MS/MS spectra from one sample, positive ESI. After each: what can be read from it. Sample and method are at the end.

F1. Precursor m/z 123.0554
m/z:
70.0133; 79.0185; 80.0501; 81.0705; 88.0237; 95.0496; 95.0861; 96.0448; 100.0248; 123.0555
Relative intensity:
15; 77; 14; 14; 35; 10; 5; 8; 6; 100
Tentatively Nicotinamide, NC(=O)c1cccnc1 (C6H6N2O, [M+H]+). Likely class: Pyridines and derivatives. Elutes at 15.9 min.
Structure candidates for C6H6N2O [M+H]+, most likely first: 51% Nicotinamide, NC(=O)c1cccnc1 | 49% none of these
Assigned peaks: 123.0555 C6H7N2O+ (precursor) | 96.0448 C5H6NO+ loss of HCN | 80.0501 C5H6N+ loss of HNCO | 79.0185 C5H3O+ loss of CH4N2

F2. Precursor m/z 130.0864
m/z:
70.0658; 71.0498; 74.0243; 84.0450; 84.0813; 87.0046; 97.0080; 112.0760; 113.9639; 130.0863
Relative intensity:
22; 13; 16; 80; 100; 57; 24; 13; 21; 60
Ion C6H12NO2+, likely [M+H]+ of C6H11NO2; structure open. Elutes at 15.9 min.
Structure candidates for C6H11NO2 [M+H]+, most likely first: 4% cycloleucine, NC1(C(=O)O)CCCC1 | 4% Pipecolic acid, O=C(O)C1CCCCN1 | 4% 2-iminohexanoic acid, CCCCC(=N)C(=O)O | 88% none of these
Assigned peaks: 130.0863 C6H12NO2+ (precursor) | 112.0760 C6H10NO+ loss of H2O | 84.0813 C5H10N+ loss of CH2O2 | 84.0450 C4H6NO+ loss of C2H6O | 74.0243 C2H4NO2+ loss of C4H8 | 71.0498 C4H7O+ loss of C2H5NO | 70.0658 C4H8N+ loss of C2H4O2

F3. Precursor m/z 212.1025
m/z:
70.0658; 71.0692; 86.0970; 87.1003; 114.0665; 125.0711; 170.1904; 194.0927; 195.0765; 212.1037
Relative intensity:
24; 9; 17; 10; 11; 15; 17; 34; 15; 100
Tentative composition C9H14N3O3+. Elutes at 15.9 min.
Assigned peaks: 212.1037 C9H14N3O3+ (precursor) | 195.0765 C9H11N2O3+ loss of NH3 | 194.0927 C9H12N3O2+ loss of H2O | 125.0711 C6H9N2O+ loss of C3H5NO2 | 114.0665 C4H8N3O+ loss of C5H6O2 | 86.0970 C5H12N+ | 70.0658 C4H8N+

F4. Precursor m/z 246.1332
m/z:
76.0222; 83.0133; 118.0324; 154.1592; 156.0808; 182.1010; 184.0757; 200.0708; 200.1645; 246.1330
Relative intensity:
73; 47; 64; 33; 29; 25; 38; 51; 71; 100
Fragments with one fitting formula: 83.0133 C4H3O2+. Elutes at 16.0 min.

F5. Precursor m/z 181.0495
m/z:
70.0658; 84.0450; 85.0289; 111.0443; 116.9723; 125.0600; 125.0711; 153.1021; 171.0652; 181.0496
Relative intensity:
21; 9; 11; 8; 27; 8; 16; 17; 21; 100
Fragments with one fitting formula: 125.0600 C7H9O2+, 111.0443 C6H7O2+, 85.0289 C4H5O2+. Elutes at 15.9 min.

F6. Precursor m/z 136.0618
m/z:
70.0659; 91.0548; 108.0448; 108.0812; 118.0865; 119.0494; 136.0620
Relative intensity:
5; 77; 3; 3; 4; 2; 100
Tentative composition C5H6N5+. Elutes at 16.0 min.

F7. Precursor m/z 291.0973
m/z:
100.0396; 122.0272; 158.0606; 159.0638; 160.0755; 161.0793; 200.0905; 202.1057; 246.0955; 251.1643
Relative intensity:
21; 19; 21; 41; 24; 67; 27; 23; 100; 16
Ion formula C14H15N2O5+; adduct and structure open. A better scan would help confirm this. Elutes at 16.0 min.

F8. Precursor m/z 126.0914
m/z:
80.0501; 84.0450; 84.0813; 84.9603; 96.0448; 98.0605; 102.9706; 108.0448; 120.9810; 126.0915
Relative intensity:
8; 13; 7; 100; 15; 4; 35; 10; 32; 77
Ion formula C7H12NO+; adduct and structure open. A better scan would help confirm this. Some main peaks are unassigned, so the spectrum may be mixed. Elutes at 16.0 min.

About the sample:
Study organism: Streptomyces
Mass spectrometer: Q Exactive
Medium: SY
Extract: methanol
Genotype: wild type
Project: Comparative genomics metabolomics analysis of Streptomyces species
